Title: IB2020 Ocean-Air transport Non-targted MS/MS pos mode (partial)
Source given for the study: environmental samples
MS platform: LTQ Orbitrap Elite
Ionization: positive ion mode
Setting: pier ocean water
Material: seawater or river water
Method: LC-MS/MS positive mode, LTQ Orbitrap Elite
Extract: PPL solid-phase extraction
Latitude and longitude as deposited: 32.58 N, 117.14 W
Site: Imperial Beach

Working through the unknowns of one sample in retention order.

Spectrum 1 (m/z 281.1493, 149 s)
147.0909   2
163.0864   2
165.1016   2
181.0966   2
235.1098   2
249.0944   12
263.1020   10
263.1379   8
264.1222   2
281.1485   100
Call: Ion formula probably C14H21N2O4+.

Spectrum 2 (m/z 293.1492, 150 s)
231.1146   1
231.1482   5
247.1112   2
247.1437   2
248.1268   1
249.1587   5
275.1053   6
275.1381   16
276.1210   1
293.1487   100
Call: [M+H]+ of C15H20N2O4; best candidate, uncertain: Epiderstatin, CC1CC(C)C(O)=NC1=CC(=O)CC1CC(=O)N=C(O)C1. (p = 0.54).
Peak formulas, by exact mass: 293.1487 C15H21N2O4+ precursor; 276.1210 C15H18NO4+; 275.1381 C15H19N2O3+; 249.1587 C14H21N2O2+; 248.1268 C14H18NO3+; 247.1437 C14H19N2O2+; 231.1482 C14H19N2O+
Candidates for C15H20N2O4 [M+H]+, with the chance of each: Epiderstatin, CC1CC(C)C(O)=NC1=CC(=O)CC1CC(=O)N=C(O)C1 (0.54); CC1(C)CC(=N)C(=C(O)CC2CC(=O)NC(=O)C2)C(=O)C1 (0.03); not listed (0.43)

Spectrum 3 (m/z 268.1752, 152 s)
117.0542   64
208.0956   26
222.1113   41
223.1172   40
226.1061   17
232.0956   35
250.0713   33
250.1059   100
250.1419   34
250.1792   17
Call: The ion is C11H26NO6+. A better scan would help confirm this.

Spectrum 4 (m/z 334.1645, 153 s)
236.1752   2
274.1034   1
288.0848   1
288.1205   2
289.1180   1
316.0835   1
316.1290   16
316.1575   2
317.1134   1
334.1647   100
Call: Candidate ion formulas, none certain: C18H24NO5+ 0.64. If right, neutral C18H23NO5, [M+H]+. Mass differences fit C2H6O to 288.1205.

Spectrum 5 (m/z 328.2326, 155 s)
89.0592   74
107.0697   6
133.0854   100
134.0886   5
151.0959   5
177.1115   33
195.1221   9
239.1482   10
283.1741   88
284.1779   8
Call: Likely formula C14H30O7 ([M+NH4]+, ion C14H34NO7+). Class: Organooxygen compounds. (p = 0.90).
Peak formulas, by exact mass: 283.1741 C12H27O7+; 239.1482 C10H23O6+; 195.1221 C8H19O5+; 177.1115 C8H17O4+; 151.0959 C6H15O4+; 133.0854 C6H13O3+; 107.0697 C4H11O3+; 89.0592 C4H9O2+
Candidates for C14H30O7 [M+NH4]+, with the chance of each: CCOCCOCCOCCOCCOCCOCCO (0.61); not listed (0.39)

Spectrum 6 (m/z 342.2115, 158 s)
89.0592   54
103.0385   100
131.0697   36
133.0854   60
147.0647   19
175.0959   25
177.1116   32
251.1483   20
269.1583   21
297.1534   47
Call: Tentatively CCOC(=O)COCCOCCOCCOCCOCCO or a related isomer (C14H28O8, [M+NH4]+). (p = 0.51).
Peak formulas, by exact mass: 297.1534 C12H25O8+; 269.1583 C11H25O7+; 251.1483 C11H23O6+; 177.1116 C8H17O4+; 175.0959 C8H15O4+; 147.0647 C6H11O4+; 133.0854 C6H13O3+; 131.0697 C6H11O3+; 103.0385 C4H7O3+; 89.0592 C4H9O2+
Candidates for C14H28O8 [M+NH4]+, with the chance of each: CCOC(=O)COCCOCCOCCOCCOCCO (0.42); not listed (0.58)

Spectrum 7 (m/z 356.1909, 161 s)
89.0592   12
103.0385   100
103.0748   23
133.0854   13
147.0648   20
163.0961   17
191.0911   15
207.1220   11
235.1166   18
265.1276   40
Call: Likely formula C14H26O9 ([M+NH4]+, ion C14H30NO9+). (p = 0.78).
Peak formulas, by exact mass: 265.1276 C11H21O7+; 235.1166 C10H19O6+; 207.1220 C9H19O5+; 191.0911 C8H15O5+; 163.0961 C7H15O4+; 147.0648 C6H11O4+; 133.0854 C6H13O3+; 103.0748 C5H11O2+; 103.0385 C4H7O3+; 89.0592 C4H9O2+
Candidates for C14H26O9 [M+NH4]+, with the chance of each: CCOC(=O)COCCOCCOCCOCCOCC(=O)O (0.21); not listed (0.79)

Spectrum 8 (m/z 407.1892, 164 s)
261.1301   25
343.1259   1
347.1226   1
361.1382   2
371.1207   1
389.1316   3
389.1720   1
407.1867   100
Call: Likely formula C16H32O10 ([M+Na]+, ion C16H32NaO10+). A better scan would help confirm this. (p = 0.81).
Peak formulas, by exact mass: 407.1867 C16H32NaO10+ precursor; 261.1301 C10H22NaO6+

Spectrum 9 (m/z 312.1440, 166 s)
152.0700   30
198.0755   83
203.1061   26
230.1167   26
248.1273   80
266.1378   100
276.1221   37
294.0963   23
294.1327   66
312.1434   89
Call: Tentatively Domoic acid, CC(=CC=CC(C)C(=O)O)C1CNC(C(=O)O)C1CC(=O)O or a related isomer (C15H21NO6, [M+H]+). (p = 0.56).
Peak formulas, by exact mass: 312.1434 C15H22NO6+ precursor; 294.1327 C15H20NO5+; 276.1221 C15H18NO4+; 266.1378 C14H20NO4+; 248.1273 C14H18NO3+; 230.1167 C14H16NO2+; 203.1061 C13H15O2+; 198.0755 C9H12NO4+; 152.0700 C8H10NO2+
Candidates for C15H21NO6 [M+H]+, with the chance of each: Domoic acid, CC(=CC=CC(C)C(=O)O)C1CNC(C(=O)O)C1CC(=O)O (0.45); not listed (0.55)

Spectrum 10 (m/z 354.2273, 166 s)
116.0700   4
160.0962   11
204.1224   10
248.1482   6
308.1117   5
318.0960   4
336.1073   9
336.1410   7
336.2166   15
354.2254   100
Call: Candidate ion formulas, none certain: C19H32NO5+ 0.86. If right, neutral C19H31NO5, [M+H]+. Under C19H32NO5+: fragment formulas: 336.2166 C19H30NO4+, 248.1482 C11H22NO5+, 204.1224 C9H18NO4+, 160.0962 C7H14NO3+, 116.0700 C5H10NO2+. Mass differences fit H2O to 336.2166.

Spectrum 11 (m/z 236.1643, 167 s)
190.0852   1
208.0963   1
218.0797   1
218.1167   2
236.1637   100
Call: Ion formula probably C14H22NO2+. A better scan would help confirm this.

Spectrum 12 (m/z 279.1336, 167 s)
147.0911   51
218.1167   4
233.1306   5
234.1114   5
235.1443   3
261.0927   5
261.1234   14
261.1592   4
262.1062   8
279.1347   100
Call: Candidate ion formulas, none certain: C14H19N2O4+ 0.95. If right, neutral C14H18N2O4, [M+H]+. Under C14H19N2O4+: fragments: 262.1062 C14H16NO4+, 234.1114 C13H16NO3+, 218.1167 C13H16NO2+, 147.0911 C9H11N2+. Mass differences fit NH3 to 262.1062, C5H8O4 to 147.0911.

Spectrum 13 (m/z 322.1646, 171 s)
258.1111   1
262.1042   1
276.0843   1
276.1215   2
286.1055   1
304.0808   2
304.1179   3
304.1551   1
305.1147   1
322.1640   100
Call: Mass differences fit C2H6O to 276.1215.

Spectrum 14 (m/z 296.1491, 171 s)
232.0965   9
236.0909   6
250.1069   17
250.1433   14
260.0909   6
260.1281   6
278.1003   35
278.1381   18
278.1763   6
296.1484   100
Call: Likely formula C15H21NO5 ([M+H]+, ion C15H22NO5+). (p = 0.85).
Peak formulas, by exact mass: 296.1484 C15H22NO5+ precursor; 278.1381 C15H20NO4+; 250.1433 C14H20NO3+; 250.1069 C13H16NO4+; 236.0909 C12H14NO4+; 232.0965 C13H14NO3+

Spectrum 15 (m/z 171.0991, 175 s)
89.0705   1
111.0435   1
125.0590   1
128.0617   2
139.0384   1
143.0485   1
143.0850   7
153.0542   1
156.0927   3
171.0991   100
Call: By mass alone: 125.0590 C7H9O2+, 111.0435 C6H7O2+.

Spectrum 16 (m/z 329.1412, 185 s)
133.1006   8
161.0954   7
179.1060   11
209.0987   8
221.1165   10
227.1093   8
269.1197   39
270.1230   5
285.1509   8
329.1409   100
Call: Candidate ion formulas, none certain: C16H25O5S+ 0.81. Under C16H25O5S+: peaks explained: 285.1509 C15H25O3S+, 269.1197 C14H21O3S+, 227.1093 C12H19O2S+, 221.1165 C13H17O3+, 209.0987 C12H17OS+, 179.1060 C11H15O2+, 161.0954 C11H13O+, 133.1006 C10H13+. Mass differences fit CO2 to 285.1509, C2H4O2 to 269.1197.

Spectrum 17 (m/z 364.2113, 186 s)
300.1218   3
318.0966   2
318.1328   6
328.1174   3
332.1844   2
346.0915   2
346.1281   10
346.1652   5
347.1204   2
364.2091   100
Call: The ion is C20H30NO5+. A better scan would help confirm this.

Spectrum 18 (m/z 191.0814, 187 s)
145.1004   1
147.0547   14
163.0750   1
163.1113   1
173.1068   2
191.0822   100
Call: Candidate ion formulas, none certain: C10H11N2O2+ 0.63. If right, neutral C10H10N2O2, [M+H]+.

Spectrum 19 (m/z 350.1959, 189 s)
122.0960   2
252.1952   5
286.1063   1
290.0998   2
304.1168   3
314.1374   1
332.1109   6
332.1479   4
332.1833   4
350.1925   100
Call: Mass differences fit H2O to 332.1833. By mass alone: 122.0960 C8H12N+.

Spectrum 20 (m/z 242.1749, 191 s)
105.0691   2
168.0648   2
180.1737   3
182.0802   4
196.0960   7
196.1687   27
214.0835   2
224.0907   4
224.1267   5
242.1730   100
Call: Likely formula C13H23NO3 ([M+H]+, ion C13H24NO3+). Class: Carboxylic acids and derivatives. (p = 0.89).
Peak formulas, by exact mass: 242.1730 C13H24NO3+ precursor; 196.1687 C12H22NO+; 180.1737 C12H22N+; 105.0691 C8H9+

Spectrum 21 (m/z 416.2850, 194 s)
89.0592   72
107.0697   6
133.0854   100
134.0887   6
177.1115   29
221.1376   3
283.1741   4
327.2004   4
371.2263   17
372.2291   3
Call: Likely formula C18H38O9 ([M+NH4]+, ion C18H42NO9+). Class: Organooxygen compounds. (p = 0.84).
Peak formulas, by exact mass: 371.2263 C16H35O9+; 327.2004 C14H31O8+; 283.1741 C12H27O7+; 177.1115 C8H17O4+; 133.0854 C6H13O3+; 107.0697 C4H11O3+; 89.0592 C4H9O2+
Candidates for C18H38O9 [M+NH4]+, with the chance of each: 3,6,9,12,15,18,21,24-octaoxahexacosan-1-ol, CCOCCOCCOCCOCCOCCOCCOCCOCCO (0.41); not listed (0.59)

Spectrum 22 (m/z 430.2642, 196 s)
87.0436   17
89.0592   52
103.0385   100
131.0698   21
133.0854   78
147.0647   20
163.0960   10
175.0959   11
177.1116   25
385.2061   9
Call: [M+NH4]+ of C18H36O10; best candidate, uncertain: CCOC(=O)COCCOCCOCCOCCOCCOCCOCCO. Class: Carboxylic acids and derivatives. (p = 0.68).
Peak formulas, by exact mass: 385.2061 C16H33O10+; 177.1116 C8H17O4+; 175.0959 C8H15O4+; 163.0960 C7H15O4+; 147.0647 C6H11O4+; 133.0854 C6H13O3+; 131.0698 C6H11O3+; 103.0385 C4H7O3+; 89.0592 C4H9O2+; 87.0436 C4H7O2+
Candidates for C18H36O10 [M+NH4]+, with the chance of each: CCOC(=O)COCCOCCOCCOCCOCCOCCOCCO (0.68); COC(=O)CCOCCOCCOCCOCCOCCOCCOCCO (0.05); not listed (0.27)

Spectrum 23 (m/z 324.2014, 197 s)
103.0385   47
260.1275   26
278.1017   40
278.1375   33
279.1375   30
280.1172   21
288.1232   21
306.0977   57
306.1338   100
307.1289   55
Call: Ion formula probably C14H30NO7+. The call may need more than this one scan.

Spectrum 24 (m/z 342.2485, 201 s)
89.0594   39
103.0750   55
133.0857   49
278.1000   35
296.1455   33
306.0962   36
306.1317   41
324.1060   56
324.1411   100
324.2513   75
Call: Ion formula probably C15H36NO7+. A better scan would help confirm this.

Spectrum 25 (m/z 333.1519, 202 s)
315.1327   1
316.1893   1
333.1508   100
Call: The ion is C13H26NaO8+. This ion alone may not settle the call.

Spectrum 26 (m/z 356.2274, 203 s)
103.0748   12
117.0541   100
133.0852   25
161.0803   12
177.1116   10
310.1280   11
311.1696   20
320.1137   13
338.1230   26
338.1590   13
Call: Candidate ion formulas, none certain: C15H34NO8+ 0.37. Mass differences fit C2H7N to 311.1696. By mass alone: 133.0852 C6H13O3+, 117.0541 C5H9O3+, 103.0748 C5H11O2+.

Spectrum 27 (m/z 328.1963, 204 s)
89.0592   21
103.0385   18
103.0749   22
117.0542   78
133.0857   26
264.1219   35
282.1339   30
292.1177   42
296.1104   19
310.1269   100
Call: By mass alone: 133.0857 C6H13O3+, 117.0542 C5H9O3+, 103.0749 C5H11O2+, 103.0385 C4H7O3+, 89.0592 C4H9O2+.

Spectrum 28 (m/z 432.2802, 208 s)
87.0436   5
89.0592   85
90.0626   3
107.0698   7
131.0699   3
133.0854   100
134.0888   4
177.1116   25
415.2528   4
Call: Likely Nonaethylene glycol, OCCOCCOCCOCCOCCOCCOCCOCCOCCO (C18H38O10, [M+NH4]+). Class: Organooxygen compounds. (p = 0.88).
Peak formulas, by exact mass: 415.2528 C18H39O10+; 177.1116 C8H17O4+ (*CCOCCOCCOCCO); 133.0854 C6H13O3+ (*CCOCCOCCO); 107.0698 C4H11O3+ (*OCCOCCO); 89.0592 C4H9O2+ (*CCOCCO); 87.0436 C4H7O2+
Candidates for C18H38O10 [M+NH4]+, with the chance of each: Nonaethylene glycol, OCCOCCOCCOCCOCCOCCOCCOCCOCCO (0.88); not listed (0.12)

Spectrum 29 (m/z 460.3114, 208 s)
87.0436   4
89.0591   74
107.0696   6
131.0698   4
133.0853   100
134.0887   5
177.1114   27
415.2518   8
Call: [M+NH4]+ of C20H42O10; best candidate, uncertain: PEG-10EO, CCOCCOCCOCCOCCOCCOCCOCCOCCOCCO. Class: Organooxygen compounds. (p = 0.55).
Peak formulas, by exact mass: 415.2518 C18H39O10+; 177.1114 C8H17O4+; 133.0853 C6H13O3+; 107.0696 C4H11O3+; 89.0591 C4H9O2+; 87.0436 C4H7O2+
Candidates for C20H42O10 [M+NH4]+, with the chance of each: PEG-10EO, CCOCCOCCOCCOCCOCCOCCOCCOCCOCCO (0.55); not listed (0.45)

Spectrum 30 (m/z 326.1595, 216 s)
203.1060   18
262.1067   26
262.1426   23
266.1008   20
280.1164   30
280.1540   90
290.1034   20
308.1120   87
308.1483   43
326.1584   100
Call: Likely formula C16H23NO6 ([M+H]+, ion C16H24NO6+). (p = 0.83).
Peak formulas, by exact mass: 326.1584 C16H24NO6+ precursor; 308.1483 C16H22NO5+; 280.1540 C15H22NO4+; 280.1164 C14H18NO5+; 266.1008 C13H16NO5+; 262.1426 C15H20NO3+; 262.1067 C14H16NO4+; 203.1060 C13H15O2+

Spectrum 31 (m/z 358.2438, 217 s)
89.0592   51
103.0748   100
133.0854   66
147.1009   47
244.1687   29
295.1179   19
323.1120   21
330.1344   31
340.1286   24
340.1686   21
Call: By mass alone: 147.1009 C7H15O3+, 133.0854 C6H13O3+, 103.0748 C5H11O2+, 89.0592 C4H9O2+.

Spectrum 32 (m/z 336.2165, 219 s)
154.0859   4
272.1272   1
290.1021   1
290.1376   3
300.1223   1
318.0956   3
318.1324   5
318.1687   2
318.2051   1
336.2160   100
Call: Likely calcium adduct ion: CaC13H34N3O4+. (p = 0.58)

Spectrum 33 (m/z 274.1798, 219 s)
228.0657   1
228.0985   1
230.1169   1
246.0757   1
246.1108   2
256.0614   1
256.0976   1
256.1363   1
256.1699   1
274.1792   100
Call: Ion formula probably C17H24NO2+.

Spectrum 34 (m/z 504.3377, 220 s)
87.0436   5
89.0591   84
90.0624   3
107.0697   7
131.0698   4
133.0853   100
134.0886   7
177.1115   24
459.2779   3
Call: [M+NH4]+ of C22H46O11; best candidate, uncertain: CCOCCOCCOCCOCCOCCOCCOCCOCCOCCOCCO. Class: Organooxygen compounds. (p = 0.64).
Peak formulas, by exact mass: 177.1115 C8H17O4+; 133.0853 C6H13O3+; 107.0697 C4H11O3+; 89.0591 C4H9O2+; 87.0436 C4H7O2+
Candidates for C22H46O11 [M+NH4]+, with the chance of each: CCOCCOCCOCCOCCOCCOCCOCCOCCOCCOCCO (0.64); OCCOCCOCCOCCOCCCCOCCOCCOCCOCCOCCO (0.03); not listed (0.33)
